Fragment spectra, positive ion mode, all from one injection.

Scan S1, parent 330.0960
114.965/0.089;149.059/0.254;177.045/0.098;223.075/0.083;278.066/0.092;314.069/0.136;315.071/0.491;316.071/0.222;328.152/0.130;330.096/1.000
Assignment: Composition C17H16NO6+; not identified further. This scan alone may not settle the call. It comes off at 3.3 min.

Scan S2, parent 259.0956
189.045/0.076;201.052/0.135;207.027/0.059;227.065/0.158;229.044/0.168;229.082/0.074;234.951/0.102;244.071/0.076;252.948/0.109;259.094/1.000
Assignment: Composition C15H15O4+; not identified further. This scan alone may not settle the call. It comes off at 3.4 min.

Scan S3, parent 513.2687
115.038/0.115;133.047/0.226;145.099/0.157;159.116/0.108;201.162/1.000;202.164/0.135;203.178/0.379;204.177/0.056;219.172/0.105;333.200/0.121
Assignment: Tentative composition C26H41O10+. It comes off at 3.0 min.
Peaks: 115.038: C5H7O3+ | 159.116: C12H15+ | 201.162: C15H21+ | 203.178: C15H23+ | 219.172: C15H23O+

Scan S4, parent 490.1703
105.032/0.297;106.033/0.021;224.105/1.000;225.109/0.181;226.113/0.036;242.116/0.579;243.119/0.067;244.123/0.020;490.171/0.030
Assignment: Tentative composition C24H28NO10+. It comes off at 3.0 min.
Peaks: 105.032: C7H5O+ | 224.105: C15H14NO+ | 242.116: C15H16NO2+ | 490.171: C24H28NO10+ (precursor)

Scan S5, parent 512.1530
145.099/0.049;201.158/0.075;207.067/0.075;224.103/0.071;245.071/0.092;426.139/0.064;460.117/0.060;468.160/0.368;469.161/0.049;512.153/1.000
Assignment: C24H27NNaO10+; most likely C24H27NO10 as [M+Na]+. No structure assigned. This scan alone may not settle the call. It comes off at 3.0 min.
Peaks: 207.067: C11H11O4+ | 224.103: C13H15NNaO+ | 460.117: C20H23NNaO10+ (loss of C4H4) | 468.160: C23H27NNaO8+ (loss of CO2) | 512.153: C24H27NNaO10+ (precursor)

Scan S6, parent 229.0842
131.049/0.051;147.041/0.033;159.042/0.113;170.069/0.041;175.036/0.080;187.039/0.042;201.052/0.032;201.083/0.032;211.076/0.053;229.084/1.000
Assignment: Composition C14H13O3+; not identified further. This scan alone may not settle the call. It comes off at 3.0 min.

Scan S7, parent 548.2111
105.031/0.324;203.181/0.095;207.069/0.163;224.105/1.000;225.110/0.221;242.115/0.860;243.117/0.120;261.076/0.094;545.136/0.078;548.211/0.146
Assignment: Tentative composition C27H34NO11+. This scan alone may not settle the call. It comes off at 3.1 min.
Peaks: 203.181: C15H23+ | 261.076: C14H13O5+ | 548.211: C27H34NO11+ (precursor)

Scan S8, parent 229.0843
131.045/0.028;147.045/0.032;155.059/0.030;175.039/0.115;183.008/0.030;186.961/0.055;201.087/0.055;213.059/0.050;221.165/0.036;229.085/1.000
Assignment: Composition C14H13O3+; not identified further. This scan alone may not settle the call. It comes off at 3.4 min.

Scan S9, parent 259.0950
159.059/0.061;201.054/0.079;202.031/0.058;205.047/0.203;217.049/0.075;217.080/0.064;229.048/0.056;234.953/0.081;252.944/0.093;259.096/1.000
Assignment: Composition C15H15O4+; not identified further. This scan alone may not settle the call. It comes off at 3.1 min.

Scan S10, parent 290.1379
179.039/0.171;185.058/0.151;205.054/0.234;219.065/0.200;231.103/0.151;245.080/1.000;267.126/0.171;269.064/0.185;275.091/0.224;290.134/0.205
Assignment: Tentative composition C16H20NO4+. It comes off at 3.3 min.

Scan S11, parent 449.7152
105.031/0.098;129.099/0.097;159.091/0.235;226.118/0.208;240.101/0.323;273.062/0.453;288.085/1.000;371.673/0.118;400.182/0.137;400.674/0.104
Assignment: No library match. Formula: undetermined. It comes off at 3.2 min.

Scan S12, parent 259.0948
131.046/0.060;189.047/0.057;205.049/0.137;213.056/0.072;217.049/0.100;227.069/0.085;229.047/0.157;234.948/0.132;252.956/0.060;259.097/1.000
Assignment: Composition C15H15O4+; not identified further. This scan alone may not settle the call. It comes off at 3.1 min.

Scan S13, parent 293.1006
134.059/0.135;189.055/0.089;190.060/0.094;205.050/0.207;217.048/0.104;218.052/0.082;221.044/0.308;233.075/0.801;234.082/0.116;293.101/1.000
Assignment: Tentative composition C15H17O6+. It comes off at 3.3 min.

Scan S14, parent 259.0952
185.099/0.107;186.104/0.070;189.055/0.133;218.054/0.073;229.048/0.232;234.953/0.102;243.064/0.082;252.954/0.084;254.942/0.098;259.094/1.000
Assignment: Tentative composition C15H15O4+. It comes off at 3.1 min.

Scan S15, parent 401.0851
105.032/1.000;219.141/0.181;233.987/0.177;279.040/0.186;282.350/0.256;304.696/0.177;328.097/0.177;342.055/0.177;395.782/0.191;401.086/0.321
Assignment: Tentative composition C20H17O9+. This ion alone may not settle the call. Much of the strong signal is not assigned to this ion. It comes off at 3.2 min.

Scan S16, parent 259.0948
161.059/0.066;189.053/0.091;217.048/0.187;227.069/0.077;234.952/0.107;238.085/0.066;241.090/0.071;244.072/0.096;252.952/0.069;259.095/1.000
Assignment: Tentative composition C15H15O4+. This scan alone may not settle the call. It comes off at 3.1 min.

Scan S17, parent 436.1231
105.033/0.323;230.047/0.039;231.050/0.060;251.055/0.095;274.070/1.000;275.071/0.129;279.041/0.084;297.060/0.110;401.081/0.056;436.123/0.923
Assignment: Composition C20H22NO10+; not identified further. This scan alone may not settle the call. It comes off at 3.5 min.
Peaks: 105.033: C7H5O+ | 231.050: C9H11O7+ | 251.055: C12H11O6+ | 274.070: C14H12NO5+ | 297.060: C13H13O8+ | 436.123: C20H22NO10+ (precursor)

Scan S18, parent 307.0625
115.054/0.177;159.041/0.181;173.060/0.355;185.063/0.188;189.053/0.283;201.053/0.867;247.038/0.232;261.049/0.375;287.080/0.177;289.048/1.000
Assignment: Composition C15H15O5S+; not identified further. This scan alone may not settle the call. It comes off at 2.9 min.

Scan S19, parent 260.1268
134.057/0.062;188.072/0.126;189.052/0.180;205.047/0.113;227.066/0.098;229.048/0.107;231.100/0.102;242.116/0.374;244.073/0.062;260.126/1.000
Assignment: Tentative composition C15H18NO3+. This scan alone may not settle the call. It comes off at 2.8 min.

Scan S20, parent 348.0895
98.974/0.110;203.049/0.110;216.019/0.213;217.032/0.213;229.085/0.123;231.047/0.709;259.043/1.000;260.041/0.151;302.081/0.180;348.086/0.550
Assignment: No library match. Formula: undetermined. It comes off at 3.4 min.

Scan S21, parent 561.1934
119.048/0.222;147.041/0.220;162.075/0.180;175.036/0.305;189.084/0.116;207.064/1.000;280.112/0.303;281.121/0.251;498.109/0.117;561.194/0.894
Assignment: C26H34NaO12+; most likely C26H34O12 as [M+Na]+. No structure assigned. This scan alone may not settle the call. It comes off at 2.9 min.
Chance of each structure for C26H34O12 [M+Na]+: CC(C)=CCc1c(OC2OC(COC3OC(C)C(O)C(O)C3O)C(O)C(O)C2O)ccc2ccc(=O)oc12 (in silico) 0.07 | CC(C)=CCc1cc2ccc(=O)oc2cc1OC1OC(COC2OC(C)C(O)C(O)C2O)C(O)C(O)C1O (in silico) 0.03 | not listed 0.90
Peaks: 119.048: C8H7O+ | 147.041: C7H8NaO2+ | 175.036: C8H8NaO3+ | 281.121: C11H21O8+ | 561.194: C26H34NaO12+ (precursor)

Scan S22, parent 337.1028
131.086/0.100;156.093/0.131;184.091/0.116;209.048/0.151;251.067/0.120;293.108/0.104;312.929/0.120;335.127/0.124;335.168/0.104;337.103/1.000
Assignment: Composition C18H18NaO5+; not identified further. This ion alone may not settle the call. It comes off at 3.3 min.

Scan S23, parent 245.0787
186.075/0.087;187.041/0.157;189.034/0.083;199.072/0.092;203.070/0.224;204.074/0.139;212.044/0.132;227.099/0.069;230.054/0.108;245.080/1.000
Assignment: Composition C14H13O4+; not identified further. This scan alone may not settle the call. It comes off at 3.4 min.

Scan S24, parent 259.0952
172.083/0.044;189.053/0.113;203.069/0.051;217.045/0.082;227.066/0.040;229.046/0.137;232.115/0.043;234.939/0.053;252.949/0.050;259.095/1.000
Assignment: Composition C15H15O4+; not identified further. This scan alone may not settle the call. It comes off at 3.1 min.

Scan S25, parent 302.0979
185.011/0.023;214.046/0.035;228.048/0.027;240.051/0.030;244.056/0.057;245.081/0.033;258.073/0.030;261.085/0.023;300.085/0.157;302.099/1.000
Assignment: Composition C14H17NNaO5+; not identified further. This ion alone may not settle the call. It comes off at 2.9 min.

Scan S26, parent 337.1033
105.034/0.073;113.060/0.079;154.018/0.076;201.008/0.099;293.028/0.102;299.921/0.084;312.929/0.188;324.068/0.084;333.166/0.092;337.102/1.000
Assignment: Tentative composition C18H18NaO5+. This ion alone may not settle the call. It comes off at 3.3 min.

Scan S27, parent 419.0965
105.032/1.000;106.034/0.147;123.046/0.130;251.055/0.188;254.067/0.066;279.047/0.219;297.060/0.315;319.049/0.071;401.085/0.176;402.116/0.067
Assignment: Tentative composition C20H19O10+. This scan alone may not settle the call. It comes off at 3.2 min.
Peaks: 105.032: C7H5O+ | 251.055: C12H11O6+ | 279.047: C13H11O7+ | 297.060: C13H13O8+ | 401.085: C20H17O9+ (loss of H2O)

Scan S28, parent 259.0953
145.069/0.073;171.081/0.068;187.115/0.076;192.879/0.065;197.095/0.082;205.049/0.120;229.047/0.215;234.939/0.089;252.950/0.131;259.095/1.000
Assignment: Composition C15H15O4+; not identified further. This scan alone may not settle the call. It comes off at 3.2 min.

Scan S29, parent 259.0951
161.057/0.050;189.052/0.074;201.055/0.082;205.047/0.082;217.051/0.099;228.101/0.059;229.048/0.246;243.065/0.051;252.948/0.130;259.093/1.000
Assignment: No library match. Formula: undetermined. It comes off at 3.0 min.

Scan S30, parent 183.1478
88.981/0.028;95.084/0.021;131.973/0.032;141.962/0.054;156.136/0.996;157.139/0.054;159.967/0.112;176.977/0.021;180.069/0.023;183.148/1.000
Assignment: Composition C10H19N2O+; not identified further. This scan alone may not settle the call. Much of the strong signal is not assigned to this ion. It comes off at 2.9 min.

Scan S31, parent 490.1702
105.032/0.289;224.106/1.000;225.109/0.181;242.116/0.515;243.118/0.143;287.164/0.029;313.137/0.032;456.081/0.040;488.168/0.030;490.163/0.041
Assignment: C24H28NO10+; most likely C24H27NO10 as [M+H]+. No structure assigned. It comes off at 3.0 min.
Chance of each structure for C24H27NO10 [M+H]+: O=C(O)CC(=O)OCC1OC(OC(CNC(=O)c2ccccc2)c2ccccc2)C(O)C(O)C1O (in silico) 0.19 | not listed 0.81
Peaks: 105.032: C7H5O+ | 224.106: C15H14NO+ | 242.116: C15H16NO2+

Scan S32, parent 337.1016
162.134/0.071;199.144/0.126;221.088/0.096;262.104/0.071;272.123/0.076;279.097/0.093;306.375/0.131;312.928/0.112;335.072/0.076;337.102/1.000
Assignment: Tentative composition C18H18NaO5+. This ion alone may not settle the call. It comes off at 3.3 min.

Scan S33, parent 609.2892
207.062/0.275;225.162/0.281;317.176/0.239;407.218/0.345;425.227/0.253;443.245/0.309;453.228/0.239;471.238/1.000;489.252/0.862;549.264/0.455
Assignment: Tentative composition C31H45O12+. This scan alone may not settle the call. It comes off at 3.4 min.

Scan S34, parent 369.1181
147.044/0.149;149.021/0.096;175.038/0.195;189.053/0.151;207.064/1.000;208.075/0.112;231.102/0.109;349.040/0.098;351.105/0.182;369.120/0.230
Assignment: Tentative composition C17H21O9+. It comes off at 2.8 min.
Peaks: 147.044: C9H7O2+ | 175.038: C10H7O3+ | 189.053: C11H9O3+ | 207.064: C11H11O4+ | 231.102: C14H15O3+ | 351.105: C17H19O8+ (loss of H2O) | 369.120: C17H21O9+ (precursor)

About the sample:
Organism: Citrus sinensis
Mass spectrometer: maXis 4G
Preparation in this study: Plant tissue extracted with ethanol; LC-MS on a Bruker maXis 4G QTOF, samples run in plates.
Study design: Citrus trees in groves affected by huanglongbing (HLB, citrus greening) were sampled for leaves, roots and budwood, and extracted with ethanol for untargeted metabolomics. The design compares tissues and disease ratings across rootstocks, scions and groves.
Health: Unclassified
Material: Leaf
Hlb disease rating: 2
Strain: Parson Brown
Genotype: rootstock: Sour Orange
Data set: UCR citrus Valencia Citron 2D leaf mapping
